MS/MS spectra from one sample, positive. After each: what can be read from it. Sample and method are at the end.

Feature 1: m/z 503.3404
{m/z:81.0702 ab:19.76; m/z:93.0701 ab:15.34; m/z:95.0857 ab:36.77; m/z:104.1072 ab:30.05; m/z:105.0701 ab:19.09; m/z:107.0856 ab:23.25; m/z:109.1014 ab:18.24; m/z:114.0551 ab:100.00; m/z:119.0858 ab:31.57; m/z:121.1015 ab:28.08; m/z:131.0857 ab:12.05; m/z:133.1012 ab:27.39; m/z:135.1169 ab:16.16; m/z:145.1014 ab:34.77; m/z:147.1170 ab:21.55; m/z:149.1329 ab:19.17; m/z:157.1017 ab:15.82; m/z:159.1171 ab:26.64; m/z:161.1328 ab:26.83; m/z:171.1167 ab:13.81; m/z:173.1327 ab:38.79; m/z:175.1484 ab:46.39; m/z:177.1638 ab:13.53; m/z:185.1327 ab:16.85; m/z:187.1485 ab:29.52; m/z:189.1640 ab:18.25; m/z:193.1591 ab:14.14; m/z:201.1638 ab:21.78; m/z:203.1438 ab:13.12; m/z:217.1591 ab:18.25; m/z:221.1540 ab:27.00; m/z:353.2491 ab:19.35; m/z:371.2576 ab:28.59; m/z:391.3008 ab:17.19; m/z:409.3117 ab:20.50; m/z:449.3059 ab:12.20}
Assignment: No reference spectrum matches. Candidate ion formulas, none certain: C30H48ClN2O2+ 0.14. Fragments with one fitting formula: 173.1327 C13H17+, 171.1167 C13H15+, 161.1328 C12H17+, 159.1171 C12H15+, 157.1017 C12H13+, 149.1329 C11H17+, 147.1170 C11H15+, 145.1014 C11H13+, 135.1169 C10H15+, 133.1012 C10H13+, 131.0857 C10H11+, 121.1015 C9H13+, 119.0858 C9H11+, 114.0551 C5H8NO2+, 109.1014 C8H13+, 107.0856 C8H11+, 105.0701 C8H9+, 104.1072 C5H14NO+, 95.0857 C7H11+, 93.0701 C7H9+, 81.0702 C6H9+. Often a marker: 104.1072 (choline); isomers are possible. Elutes at 3.7 min.

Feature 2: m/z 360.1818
{m/z:67.0546 ab:11.27 assignment:C5H7+; m/z:69.0704 ab:12.77 assignment:C5H9+; m/z:72.0812 ab:13.13; m/z:81.0700 ab:27.22 assignment:C6H9+; m/z:83.0856 ab:14.90 assignment:C6H11+; m/z:84.0810 ab:11.49; m/z:85.0650 ab:11.41 assignment:C5H9O+; m/z:86.0967 ab:12.92; m/z:93.0700 ab:14.09 assignment:C7H9+; m/z:95.0494 ab:4.27 assignment:C6H7O+; m/z:95.0857 ab:32.18 assignment:C7H11+; m/z:97.1013 ab:4.29 assignment:C7H13+; m/z:105.0336 ab:35.25 assignment:C7H5O+; m/z:107.0857 ab:17.90 assignment:C8H11+; m/z:109.1015 ab:17.49 assignment:C8H13+; m/z:119.0860 ab:4.98 assignment:C9H11+; m/z:121.1014 ab:20.40 assignment:C9H13+; m/z:123.1171 ab:15.03 assignment:C9H15+; m/z:125.0966 ab:4.68 assignment:C8H13O+; m/z:131.0860 ab:4.95 assignment:C10H11+; m/z:133.1012 ab:4.58 assignment:C10H13+; m/z:135.1171 ab:6.32 assignment:C10H15+; m/z:137.1327 ab:6.43 assignment:C10H17+; m/z:145.1016 ab:6.06 assignment:C11H13+; m/z:147.1169 ab:7.27 assignment:C11H15+; m/z:149.0597 ab:4.80 assignment:C9H9O2+; m/z:149.1324 ab:5.12 assignment:C11H17+; m/z:159.1169 ab:5.98 assignment:C12H15+; m/z:161.1324 ab:6.76 assignment:C12H17+; m/z:163.0756 ab:100.00 assignment:C10H11O2+; m/z:168.1019 ab:4.06 assignment:C9H14NO2+; m/z:213.1630 ab:4.71 assignment:C16H21+; m/z:227.1791 ab:4.32 assignment:C17H23+; m/z:317.6668 ab:13.20; m/z:341.2846 ab:27.34; m/z:342.2479 ab:5.10}
Assignment: Ion C20H26NO5+, likely [M+NH4]+ of C20H22O5; structure open. Likely class: Benzene and substituted derivatives. A better scan would help confirm this. Elutes at 3.8 min.
Structure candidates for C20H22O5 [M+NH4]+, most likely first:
  Di(propylene glycol) dibenzoate, CC(COCC(C)OC(=O)c1ccccc1)OC(=O)c1ccccc1 28%
  2-(2-benzoyloxypropoxy)propyl benzoate, CC(COC(=O)c1ccccc1)OCC(C)OC(=O)c1ccccc1 12%
  2-(1-benzoyloxypropan-2-yloxy)propyl benzoate, CC(COC(=O)c1ccccc1)OC(C)COC(=O)c1ccccc1 5%
  3-(3-benzoyloxypropoxy)propyl benzoate, O=C(OCCCOCCCOC(=O)c1ccccc1)c1ccccc1 4%
  other 51%

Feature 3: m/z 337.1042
{m/z:55.0549 ab:2.10 assignment:C4H7+; m/z:67.0547 ab:1.53 assignment:C5H7+; m/z:69.0703 ab:2.50 assignment:C5H9+; m/z:73.0289 ab:1.21 assignment:C3H5O2+; m/z:81.0701 ab:5.88 assignment:C6H9+; m/z:83.0858 ab:2.83 assignment:C6H11+; m/z:93.0702 ab:4.46 assignment:C7H9+; m/z:95.0497 ab:1.26 assignment:C6H7O+; m/z:95.0855 ab:6.14 assignment:C7H11+; m/z:97.0650 ab:1.73 assignment:C6H9O+; m/z:99.0805 ab:2.54 assignment:C6H11O+; m/z:107.0858 ab:2.65 assignment:C8H11+; m/z:109.1012 ab:6.34 assignment:C8H13+; m/z:119.0858 ab:2.04 assignment:C9H11+; m/z:121.1014 ab:6.26 assignment:C9H13+; m/z:123.1166 ab:2.49; m/z:125.0966 ab:2.08 assignment:C8H13O+; m/z:126.0921 ab:1.75; m/z:133.1015 ab:5.13 assignment:C10H13+; m/z:134.0962 ab:5.77; m/z:135.0807 ab:1.68 assignment:C9H11O+; m/z:135.1167 ab:5.80 assignment:C10H15+; m/z:147.1171 ab:2.67 assignment:C11H15+; m/z:149.1333 ab:1.30; m/z:153.0910 ab:2.27 assignment:C9H13O2+; m/z:157.1012 ab:1.86 assignment:C12H13+; m/z:165.0907 ab:1.43 assignment:C10H13O2+; m/z:171.1168 ab:1.50 assignment:C13H15+; m/z:173.0956 ab:1.95 assignment:C12H13O+; m/z:209.1329 ab:3.15 assignment:C16H17+; m/z:223.1307 ab:5.21; m/z:227.1438 ab:1.59; m/z:239.1398 ab:1.47; m/z:319.2302 ab:2.89; m/z:320.2574 ab:3.11; m/z:337.1048 ab:100.00 assignment:C18H18NaO5+ precursor}
Assignment: Ion formula probably C18H18NaO5+. Elutes at 3.8 min.

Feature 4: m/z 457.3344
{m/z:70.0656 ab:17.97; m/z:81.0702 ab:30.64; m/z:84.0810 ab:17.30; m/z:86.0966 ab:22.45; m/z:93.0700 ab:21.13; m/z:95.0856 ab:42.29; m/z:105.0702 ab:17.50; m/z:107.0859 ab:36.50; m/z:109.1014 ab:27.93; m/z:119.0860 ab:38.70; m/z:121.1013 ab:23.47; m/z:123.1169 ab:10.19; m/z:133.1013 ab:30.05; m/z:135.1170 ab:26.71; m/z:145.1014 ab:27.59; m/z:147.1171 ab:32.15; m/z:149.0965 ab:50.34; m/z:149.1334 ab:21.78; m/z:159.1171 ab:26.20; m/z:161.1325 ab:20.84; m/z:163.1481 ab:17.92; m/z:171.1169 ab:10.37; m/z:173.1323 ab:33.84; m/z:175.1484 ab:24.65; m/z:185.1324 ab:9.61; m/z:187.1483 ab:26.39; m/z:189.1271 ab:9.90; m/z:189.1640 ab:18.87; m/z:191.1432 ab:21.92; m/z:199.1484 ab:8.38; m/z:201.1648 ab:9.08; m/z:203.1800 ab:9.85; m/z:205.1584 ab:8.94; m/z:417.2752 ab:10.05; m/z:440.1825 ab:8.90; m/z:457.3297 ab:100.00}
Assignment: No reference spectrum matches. No confident formula. Fragments with one fitting formula: 173.1323 C13H17+, 171.1169 C13H15+, 163.1481 C12H19+, 161.1325 C12H17+, 159.1171 C12H15+, 149.1334 C11H17+, 149.0965 C10H13O+, 147.1171 C11H15+, 145.1014 C11H13+, 135.1170 C10H15+, 133.1013 C10H13+, 123.1169 C9H15+, 121.1013 C9H13+, 119.0860 C9H11+, 109.1014 C8H13+, 107.0859 C8H11+, 105.0702 C8H9+, 95.0856 C7H11+, 93.0700 C7H9+, 86.0966 C5H12N+, 84.0810 C5H10N+, 81.0702 C6H9+, 70.0656 C4H8N+. Often a marker: 86.0966 (leucine or isoleucine immonium), 84.0810 (lysine or pipecolate immonium), 70.0656 (proline immonium); isomers are possible. Elutes at 3.8 min.

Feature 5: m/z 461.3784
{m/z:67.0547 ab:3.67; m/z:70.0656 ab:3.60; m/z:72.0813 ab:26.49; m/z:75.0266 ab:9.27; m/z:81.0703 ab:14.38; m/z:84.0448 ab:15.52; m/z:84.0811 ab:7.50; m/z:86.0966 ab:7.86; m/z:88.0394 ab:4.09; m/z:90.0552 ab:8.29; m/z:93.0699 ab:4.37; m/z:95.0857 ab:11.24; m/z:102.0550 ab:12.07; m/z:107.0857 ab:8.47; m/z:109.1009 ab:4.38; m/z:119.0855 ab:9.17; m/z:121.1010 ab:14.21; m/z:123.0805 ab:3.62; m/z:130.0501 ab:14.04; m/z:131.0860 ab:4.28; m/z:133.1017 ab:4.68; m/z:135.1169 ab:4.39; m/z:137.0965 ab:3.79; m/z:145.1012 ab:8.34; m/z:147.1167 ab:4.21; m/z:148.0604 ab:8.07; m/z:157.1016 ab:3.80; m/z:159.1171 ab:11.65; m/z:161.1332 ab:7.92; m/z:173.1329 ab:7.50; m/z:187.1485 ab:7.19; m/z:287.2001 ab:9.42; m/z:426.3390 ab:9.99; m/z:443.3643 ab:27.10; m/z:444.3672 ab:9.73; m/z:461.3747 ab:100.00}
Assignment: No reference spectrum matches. No confident formula. Fragments with one fitting formula: 173.1329 C13H17+, 161.1332 C12H17+, 159.1171 C12H15+, 157.1016 C12H13+, 147.1167 C11H15+, 145.1012 C11H13+, 137.0965 C9H13O+, 135.1169 C10H15+, 133.1017 C10H13+, 131.0860 C10H11+, 130.0501 C5H8NO3+, 123.0805 C8H11O+, 121.1010 C9H13+, 119.0855 C9H11+, 109.1009 C8H13+, 107.0857 C8H11+, 102.0550 C4H8NO2+, 95.0857 C7H11+, 93.0699 C7H9+, 90.0552 C3H8NO2+, 88.0394 C3H6NO2+, 86.0966 C5H12N+, 84.0811 C5H10N+, 84.0448 C4H6NO+, 81.0703 C6H9+, 72.0813 C4H10N+, 70.0656 C4H8N+, 67.0547 C5H7+. Often a marker: 86.0966 (leucine or isoleucine immonium), 84.0811 (lysine or pipecolate immonium), 84.0448 (glutamate or glutamine fragment); isomers are possible. Elutes at 3.9 min.

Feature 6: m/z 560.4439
{m/z:55.0549 ab:1.42; m/z:70.0656 ab:2.19; m/z:72.0811 ab:8.05 assignment:C4H10N+; m/z:81.0340 ab:1.43; m/z:84.0811 ab:1.87; m/z:86.0967 ab:8.80 assignment:C5H12N+; m/z:95.0856 ab:1.92; m/z:100.0758 ab:64.99 assignment:C5H10NO+; m/z:101.0599 ab:5.50 assignment:C5H9O2+; m/z:109.1015 ab:2.18; m/z:112.0757 ab:2.02; m/z:114.0552 ab:2.16; m/z:114.0917 ab:2.75 assignment:C6H12NO+; m/z:123.1175 ab:1.45; m/z:130.0501 ab:1.44; m/z:132.0656 ab:8.80 assignment:C5H10NO3+; m/z:133.1023 ab:1.41; m/z:147.1170 ab:2.48; m/z:153.1013 ab:1.23; m/z:171.1497 ab:2.11; m/z:175.1121 ab:1.52; m/z:218.9436 ab:1.41; m/z:220.8333 ab:1.47; m/z:271.9197 ab:1.43; m/z:321.0969 ab:1.45; m/z:412.3228 ab:8.12 assignment:C27H42NO2+; m/z:430.3317 ab:2.01; m/z:431.2830 ab:2.00; m/z:515.2272 ab:6.85; m/z:542.4308 ab:8.92 assignment:C33H56N3O3+ (H2O lost); m/z:543.4351 ab:1.67; m/z:560.4430 ab:100.00 assignment:C33H58N3O4+ precursor}
Assignment: Ion formula probably C33H58N3O4+. Elutes at 3.9 min.

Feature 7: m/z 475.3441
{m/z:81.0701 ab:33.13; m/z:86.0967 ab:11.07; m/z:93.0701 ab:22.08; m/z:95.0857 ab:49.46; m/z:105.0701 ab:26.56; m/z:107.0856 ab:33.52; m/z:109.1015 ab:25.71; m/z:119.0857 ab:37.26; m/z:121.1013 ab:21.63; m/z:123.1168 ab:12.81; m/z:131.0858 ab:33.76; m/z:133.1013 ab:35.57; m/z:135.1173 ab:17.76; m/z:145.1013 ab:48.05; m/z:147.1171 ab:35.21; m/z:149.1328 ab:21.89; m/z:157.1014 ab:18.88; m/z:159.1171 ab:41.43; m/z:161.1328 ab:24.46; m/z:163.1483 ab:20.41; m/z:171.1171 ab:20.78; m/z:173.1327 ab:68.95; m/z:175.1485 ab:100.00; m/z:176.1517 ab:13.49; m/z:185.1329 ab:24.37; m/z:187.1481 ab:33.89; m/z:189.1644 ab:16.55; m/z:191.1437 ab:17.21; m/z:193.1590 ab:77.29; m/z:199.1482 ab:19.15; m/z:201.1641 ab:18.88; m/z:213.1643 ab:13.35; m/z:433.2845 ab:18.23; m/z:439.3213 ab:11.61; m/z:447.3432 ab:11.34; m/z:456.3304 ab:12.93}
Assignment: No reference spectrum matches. No confident formula. Fragments with one fitting formula: 173.1327 C13H17+, 171.1171 C13H15+, 163.1483 C12H19+, 161.1328 C12H17+, 159.1171 C12H15+, 157.1014 C12H13+, 149.1328 C11H17+, 147.1171 C11H15+, 145.1013 C11H13+, 135.1173 C10H15+, 133.1013 C10H13+, 131.0858 C10H11+, 123.1168 C9H15+, 121.1013 C9H13+, 119.0857 C9H11+, 109.1015 C8H13+, 107.0856 C8H11+, 105.0701 C8H9+, 95.0857 C7H11+, 93.0701 C7H9+, 86.0967 C5H12N+, 81.0701 C6H9+. Elutes at 3.9 min.

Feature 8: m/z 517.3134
{m/z:81.0703 ab:20.20 assignment:C6H9+; m/z:95.0856 ab:31.54 assignment:C7H11+; m/z:105.0701 ab:14.75 assignment:C8H9+; m/z:107.0856 ab:21.07 assignment:C8H11+; m/z:109.1014 ab:16.89 assignment:C8H13+; m/z:119.0856 ab:30.52 assignment:C9H11+; m/z:121.1008 ab:20.90 assignment:C9H13+; m/z:131.0858 ab:14.43 assignment:C10H11+; m/z:133.1012 ab:22.83 assignment:C10H13+; m/z:135.1178 ab:19.65 assignment:C10H15+; m/z:140.0684 ab:100.00; m/z:145.1013 ab:31.54 assignment:C11H13+; m/z:147.1170 ab:18.71 assignment:C11H15+; m/z:149.1328 ab:18.01 assignment:C11H17+; m/z:157.1015 ab:16.28 assignment:C12H13+; m/z:159.1173 ab:27.95 assignment:C12H15+; m/z:161.1326 ab:16.16 assignment:C12H17+; m/z:171.1169 ab:16.09 assignment:C13H15+; m/z:173.1325 ab:53.56 assignment:C13H17+; m/z:175.1484 ab:74.17 assignment:C13H19+; m/z:183.1175 ab:14.40 assignment:C14H15+; m/z:185.1322 ab:26.22 assignment:C14H17+; m/z:187.1481 ab:22.00 assignment:C14H19+; m/z:188.0712 ab:22.01; m/z:189.1637 ab:13.96 assignment:C14H21+; m/z:193.1592 ab:32.59 assignment:C13H21O+; m/z:199.1481 ab:13.82 assignment:C15H19+; m/z:203.1436 ab:16.78 assignment:C14H19O+; m/z:215.1436 ab:16.59 assignment:C15H19O+; m/z:221.1539 ab:67.68 assignment:C14H21O2+; m/z:233.1539 ab:14.49 assignment:C15H21O2+; m/z:435.2920 ab:18.12 assignment:C29H39O3+ (CH6O4 lost); m/z:453.3014 ab:19.96 assignment:C29H41O4+ (CH2O2 + H2O lost); m/z:471.3128 ab:15.71 assignment:C29H43O5+ (CH2O2 lost); m/z:481.2959 ab:18.66 assignment:C30H41O5+ (2 H2O lost); m/z:517.3116 ab:13.81 assignment:C30H45O7+ precursor}
Assignment: Ion formula probably C30H45O7+. Elutes at 3.9 min.

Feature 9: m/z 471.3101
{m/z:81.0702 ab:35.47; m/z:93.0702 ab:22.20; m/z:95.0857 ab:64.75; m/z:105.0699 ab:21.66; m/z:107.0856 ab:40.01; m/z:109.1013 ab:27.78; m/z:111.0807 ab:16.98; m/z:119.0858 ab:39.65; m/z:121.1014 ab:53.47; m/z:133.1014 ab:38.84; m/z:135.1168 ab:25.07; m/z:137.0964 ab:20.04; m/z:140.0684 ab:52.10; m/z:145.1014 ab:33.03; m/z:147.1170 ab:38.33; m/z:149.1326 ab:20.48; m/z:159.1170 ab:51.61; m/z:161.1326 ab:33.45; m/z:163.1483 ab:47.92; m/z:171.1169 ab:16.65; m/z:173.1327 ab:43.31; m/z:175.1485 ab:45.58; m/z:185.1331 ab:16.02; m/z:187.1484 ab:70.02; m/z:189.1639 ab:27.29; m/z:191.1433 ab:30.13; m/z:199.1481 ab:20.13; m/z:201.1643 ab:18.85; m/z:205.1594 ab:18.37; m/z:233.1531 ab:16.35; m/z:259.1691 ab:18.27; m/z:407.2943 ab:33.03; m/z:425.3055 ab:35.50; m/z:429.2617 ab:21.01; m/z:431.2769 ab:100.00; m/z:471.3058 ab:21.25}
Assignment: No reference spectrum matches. No confident formula. Mass differences fit CH2O2 to 425.3055, CH2O2 + H2O to 407.2943. Fragments with one fitting formula: 173.1327 C13H17+, 171.1169 C13H15+, 163.1483 C12H19+, 161.1326 C12H17+, 159.1170 C12H15+, 149.1326 C11H17+, 147.1170 C11H15+, 145.1014 C11H13+, 137.0964 C9H13O+, 135.1168 C10H15+, 133.1014 C10H13+, 121.1014 C9H13+, 119.0858 C9H11+, 111.0807 C7H11O+, 109.1013 C8H13+, 107.0856 C8H11+, 105.0699 C8H9+, 95.0857 C7H11+, 93.0702 C7H9+, 81.0702 C6H9+. Elutes at 4.0 min.

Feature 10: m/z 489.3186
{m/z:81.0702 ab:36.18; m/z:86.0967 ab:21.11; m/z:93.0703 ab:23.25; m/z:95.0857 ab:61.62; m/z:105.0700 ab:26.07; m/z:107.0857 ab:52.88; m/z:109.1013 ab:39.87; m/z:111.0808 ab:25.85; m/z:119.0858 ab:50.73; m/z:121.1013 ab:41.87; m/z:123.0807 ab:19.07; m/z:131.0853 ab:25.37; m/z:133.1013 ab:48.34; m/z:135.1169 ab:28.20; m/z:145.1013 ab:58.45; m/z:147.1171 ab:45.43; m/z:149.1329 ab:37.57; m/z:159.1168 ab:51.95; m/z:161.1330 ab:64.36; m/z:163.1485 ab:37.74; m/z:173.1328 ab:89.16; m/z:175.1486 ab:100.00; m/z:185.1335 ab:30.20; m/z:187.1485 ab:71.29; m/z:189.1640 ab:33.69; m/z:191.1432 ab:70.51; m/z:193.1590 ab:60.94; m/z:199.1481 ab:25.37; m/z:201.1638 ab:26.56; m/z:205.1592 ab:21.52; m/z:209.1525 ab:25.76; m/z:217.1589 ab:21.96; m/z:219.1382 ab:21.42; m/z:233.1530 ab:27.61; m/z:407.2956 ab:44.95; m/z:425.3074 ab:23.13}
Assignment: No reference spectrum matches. Candidate ion formulas, none certain: C24H45N2O8+ 0.08. Fragments with one fitting formula: 173.1328 C13H17+, 163.1485 C12H19+, 161.1330 C12H17+, 159.1168 C12H15+, 149.1329 C11H17+, 147.1171 C11H15+, 145.1013 C11H13+, 135.1169 C10H15+, 133.1013 C10H13+, 131.0853 C10H11+, 123.0807 C8H11O+, 121.1013 C9H13+, 119.0858 C9H11+, 111.0808 C7H11O+, 109.1013 C8H13+, 107.0857 C8H11+, 105.0700 C8H9+, 95.0857 C7H11+, 93.0703 C7H9+, 86.0967 C5H12N+, 81.0702 C6H9+. Often a marker: 86.0967 (leucine or isoleucine immonium); isomers are possible. Elutes at 4.1 min.

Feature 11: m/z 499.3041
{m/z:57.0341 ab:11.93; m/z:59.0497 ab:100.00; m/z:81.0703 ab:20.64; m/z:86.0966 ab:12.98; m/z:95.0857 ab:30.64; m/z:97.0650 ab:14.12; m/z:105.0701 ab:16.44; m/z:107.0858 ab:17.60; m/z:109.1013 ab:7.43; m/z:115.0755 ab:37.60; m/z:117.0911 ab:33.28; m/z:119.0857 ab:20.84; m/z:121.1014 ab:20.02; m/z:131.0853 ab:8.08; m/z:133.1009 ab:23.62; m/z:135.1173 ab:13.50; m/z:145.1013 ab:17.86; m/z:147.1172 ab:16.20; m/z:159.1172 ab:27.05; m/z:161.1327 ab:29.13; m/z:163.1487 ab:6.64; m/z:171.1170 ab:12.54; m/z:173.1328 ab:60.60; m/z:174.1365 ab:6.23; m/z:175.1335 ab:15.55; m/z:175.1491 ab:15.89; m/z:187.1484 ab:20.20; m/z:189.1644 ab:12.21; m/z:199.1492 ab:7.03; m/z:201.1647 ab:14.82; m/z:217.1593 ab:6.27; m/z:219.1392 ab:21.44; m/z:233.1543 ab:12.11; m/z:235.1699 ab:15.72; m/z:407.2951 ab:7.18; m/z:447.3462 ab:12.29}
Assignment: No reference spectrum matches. No confident formula. Fragments with one fitting formula: 173.1328 C13H17+, 171.1170 C13H15+, 163.1487 C12H19+, 161.1327 C12H17+, 159.1172 C12H15+, 147.1172 C11H15+, 145.1013 C11H13+, 135.1173 C10H15+, 133.1009 C10H13+, 131.0853 C10H11+, 121.1014 C9H13+, 119.0857 C9H11+, 117.0911 C6H13O2+, 115.0755 C6H11O2+, 109.1013 C8H13+, 107.0858 C8H11+, 105.0701 C8H9+, 97.0650 C6H9O+, 95.0857 C7H11+, 86.0966 C5H12N+, 81.0703 C6H9+, 59.0497 C3H7O+, 57.0341 C3H5O+. Elutes at 4.1 min.

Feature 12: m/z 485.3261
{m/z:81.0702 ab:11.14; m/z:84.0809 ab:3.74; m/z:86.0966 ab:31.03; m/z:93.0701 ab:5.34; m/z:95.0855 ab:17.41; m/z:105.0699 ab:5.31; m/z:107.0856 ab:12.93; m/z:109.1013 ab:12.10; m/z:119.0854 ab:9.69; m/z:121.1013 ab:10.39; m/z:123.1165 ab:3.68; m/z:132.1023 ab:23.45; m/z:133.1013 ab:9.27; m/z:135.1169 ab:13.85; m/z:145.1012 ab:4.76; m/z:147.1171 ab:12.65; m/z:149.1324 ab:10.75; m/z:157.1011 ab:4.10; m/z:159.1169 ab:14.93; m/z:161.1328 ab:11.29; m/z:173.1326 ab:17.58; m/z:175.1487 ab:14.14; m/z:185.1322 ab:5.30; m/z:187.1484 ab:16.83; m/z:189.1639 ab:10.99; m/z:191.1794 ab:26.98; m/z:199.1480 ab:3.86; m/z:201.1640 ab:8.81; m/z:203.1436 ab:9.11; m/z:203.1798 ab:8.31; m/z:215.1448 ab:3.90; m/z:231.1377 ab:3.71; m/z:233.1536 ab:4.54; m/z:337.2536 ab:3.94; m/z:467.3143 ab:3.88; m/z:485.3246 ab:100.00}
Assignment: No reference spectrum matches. No confident formula. Mass differences fit H2O to 467.3143. Fragments with one fitting formula: 173.1326 C13H17+, 161.1328 C12H17+, 159.1169 C12H15+, 157.1011 C12H13+, 149.1324 C11H17+, 147.1171 C11H15+, 145.1012 C11H13+, 135.1169 C10H15+, 133.1013 C10H13+, 132.1023 C6H14NO2+, 123.1165 C9H15+, 121.1013 C9H13+, 119.0854 C9H11+, 109.1013 C8H13+, 107.0856 C8H11+, 105.0699 C8H9+, 95.0855 C7H11+, 93.0701 C7H9+, 86.0966 C5H12N+, 84.0809 C5H10N+, 81.0702 C6H9+. Often a marker: 86.0966 (leucine or isoleucine immonium); isomers are possible. Elutes at 4.1 min.

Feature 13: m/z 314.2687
{m/z:55.0548 ab:4.65 assignment:C4H7+; m/z:67.0547 ab:14.32 assignment:C5H7+; m/z:69.0703 ab:7.68 assignment:C5H9+; m/z:71.0495 ab:4.26 assignment:C4H7O+; m/z:71.0859 ab:5.62 assignment:C5H11+; m/z:79.0545 ab:4.54 assignment:C6H7+; m/z:81.0702 ab:23.50 assignment:C6H9+; m/z:83.0858 ab:6.41 assignment:C6H11+; m/z:93.0700 ab:9.69 assignment:C7H9+; m/z:95.0857 ab:23.72 assignment:C7H11+; m/z:97.1013 ab:8.06 assignment:C7H13+; m/z:99.0806 ab:6.87 assignment:C6H11O+; m/z:105.0337 ab:13.06 assignment:C7H5O+; m/z:107.0857 ab:7.85 assignment:C8H11+; m/z:109.1014 ab:20.19 assignment:C8H13+; m/z:119.0857 ab:5.00 assignment:C9H11+; m/z:121.1013 ab:13.15 assignment:C9H13+; m/z:123.1171 ab:9.01 assignment:C9H15+; m/z:125.0961 ab:4.37 assignment:C8H13O+; m/z:133.1015 ab:5.83 assignment:C10H13+; m/z:135.1169 ab:9.53 assignment:C10H15+; m/z:141.1275 ab:10.86 assignment:C9H17O+; m/z:147.1170 ab:5.83 assignment:C11H15+; m/z:149.0600 ab:100.00; m/z:149.1329 ab:4.59 assignment:C11H17+; m/z:161.1328 ab:6.09 assignment:C12H17+; m/z:169.1223 ab:4.99 assignment:C10H17O2+; m/z:189.1120 ab:4.08; m/z:243.2111 ab:5.20 assignment:C18H27+ (H9NO3 lost); m/z:261.2215 ab:14.39 assignment:C18H29O+ (2 H2O + NH3 lost); m/z:277.2162 ab:9.94; m/z:279.2317 ab:37.30 assignment:C18H31O2+ (H2O + NH3 lost); m/z:280.2352 ab:7.84; m/z:295.2266 ab:13.34; m/z:296.2591 ab:4.37 assignment:C18H34NO2+ (H2O lost); m/z:314.2692 ab:9.71 assignment:C18H36NO3+ precursor}
Assignment: The ion is C18H36NO3+. Elutes at 4.1 min.

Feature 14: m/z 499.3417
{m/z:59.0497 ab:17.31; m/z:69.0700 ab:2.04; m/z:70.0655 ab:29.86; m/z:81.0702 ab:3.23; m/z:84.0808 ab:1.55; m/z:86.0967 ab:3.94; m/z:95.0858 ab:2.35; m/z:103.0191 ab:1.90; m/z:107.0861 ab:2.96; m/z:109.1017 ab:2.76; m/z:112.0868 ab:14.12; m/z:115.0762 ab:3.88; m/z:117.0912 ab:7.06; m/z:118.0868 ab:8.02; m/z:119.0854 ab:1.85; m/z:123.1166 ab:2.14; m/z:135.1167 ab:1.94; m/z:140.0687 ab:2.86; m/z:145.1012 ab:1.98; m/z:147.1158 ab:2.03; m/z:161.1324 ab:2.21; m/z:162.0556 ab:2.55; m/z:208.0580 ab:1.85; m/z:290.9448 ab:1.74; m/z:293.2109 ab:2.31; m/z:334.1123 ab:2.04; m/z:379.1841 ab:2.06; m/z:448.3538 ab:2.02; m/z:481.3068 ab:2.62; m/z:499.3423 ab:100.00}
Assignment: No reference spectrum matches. No confident formula. Fragments with one fitting formula: 161.1324 C12H17+, 145.1012 C11H13+, 135.1167 C10H15+, 123.1166 C9H15+, 119.0854 C9H11+, 118.0868 C5H12NO2+, 117.0912 C6H13O2+, 115.0762 C6H11O2+, 112.0868 C5H10N3+, 109.1017 C8H13+, 107.0861 C8H11+, 95.0858 C7H11+, 86.0967 C5H12N+, 84.0808 C5H10N+, 81.0702 C6H9+, 70.0655 C4H8N+, 69.0700 C5H9+, 59.0497 C3H7O+. Often a marker: 70.0655 (proline immonium); isomers are possible. Elutes at 4.2 min.

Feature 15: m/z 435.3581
{m/z:81.0702 ab:2.97; m/z:95.0855 ab:3.34; m/z:107.0856 ab:2.99; m/z:109.1011 ab:4.21 assignment:C8H13+; m/z:119.0854 ab:2.07; m/z:121.1012 ab:2.58; m/z:133.1016 ab:2.10; m/z:135.1167 ab:2.01; m/z:145.1013 ab:22.12 assignment:C11H13+; m/z:147.1172 ab:3.56; m/z:149.1326 ab:8.90 assignment:C11H17+; m/z:159.1168 ab:3.79; m/z:161.1327 ab:3.94; m/z:163.1479 ab:2.85; m/z:187.1487 ab:1.96; m/z:199.1482 ab:4.31 assignment:C15H19+; m/z:201.1640 ab:5.07 assignment:C15H21+; m/z:213.1642 ab:4.29 assignment:C16H21+; m/z:215.1798 ab:5.75 assignment:C16H23+; m/z:227.1789 ab:2.65; m/z:245.1553 ab:3.32; m/z:255.1744 ab:2.67; m/z:259.1693 ab:2.28; m/z:309.2571 ab:75.88 assignment:C23H33+; m/z:310.2606 ab:18.53; m/z:319.2419 ab:6.84; m/z:327.2685 ab:2.29; m/z:337.2524 ab:17.59; m/z:338.2565 ab:5.44; m/z:354.2810 ab:2.18; m/z:355.2636 ab:47.90; m/z:356.2668 ab:13.31; m/z:373.2741 ab:38.67; m/z:374.2776 ab:11.69; m/z:390.3007 ab:100.00 assignment:C24H40NO3+ (C2H7N lost); m/z:391.3042 ab:26.39}
Assignment: Ion C26H47N2O3+, likely [M+NH4]+ of C26H43NO3; structure open. Elutes at 4.2 min.
Structure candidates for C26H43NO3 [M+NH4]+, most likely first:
  CC(CCC(=O)N(C)C)C1CCC2C3CCC4CC(O)CCC4(C)C3CC(=O)C12C (in silico) 18%
  other 82%

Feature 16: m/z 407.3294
{m/z:67.0547 ab:7.03 assignment:C5H7+; m/z:81.0701 ab:19.10 assignment:C6H9+; m/z:93.0700 ab:9.63 assignment:C7H9+; m/z:95.0857 ab:19.62 assignment:C7H11+; m/z:105.0700 ab:9.94 assignment:C8H9+; m/z:107.0857 ab:11.49 assignment:C8H11+; m/z:109.1012 ab:10.40 assignment:C8H13+; m/z:119.0856 ab:12.45 assignment:C9H11+; m/z:121.1014 ab:8.91 assignment:C9H13+; m/z:131.0856 ab:15.36 assignment:C10H11+; m/z:133.1015 ab:11.10 assignment:C10H13+; m/z:135.1169 ab:17.76 assignment:C10H15+; m/z:141.0910 ab:8.11 assignment:C8H13O2+; m/z:145.1012 ab:13.64 assignment:C11H13+; m/z:147.1168 ab:15.98 assignment:C11H15+; m/z:149.1325 ab:7.87 assignment:C11H17+; m/z:157.1015 ab:19.27 assignment:C12H13+; m/z:159.1169 ab:17.37 assignment:C12H15+; m/z:161.1326 ab:8.24 assignment:C12H17+; m/z:171.1171 ab:8.16 assignment:C13H15+; m/z:173.1322 ab:7.47 assignment:C13H17+; m/z:175.1121 ab:9.19 assignment:C12H15O+; m/z:211.1477 ab:9.97 assignment:C16H19+; m/z:213.1646 ab:13.17 assignment:C16H21+; m/z:263.0818 ab:16.13; m/z:309.0865 ab:10.52; m/z:317.2275 ab:8.44; m/z:335.2368 ab:37.33; m/z:336.2408 ab:11.23; m/z:343.2639 ab:9.71 assignment:C23H35O2+ (CH8N2O lost); m/z:353.2479 ab:73.00; m/z:354.2519 ab:21.52; m/z:371.2587 ab:42.48; m/z:372.2614 ab:12.39; m/z:389.2698 ab:22.78; m/z:407.3264 ab:100.00 assignment:C24H43N2O3+ precursor}
Assignment: Ion formula probably C24H43N2O3+. Another ion of the same compound would help confirm this. Elutes at 4.2 min.

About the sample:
Species: Mus musculus
Instrument: QExactive
Material: feces
Time: 1 week
Strain: DBA/2J
Project: Mouse Paroxetine administration
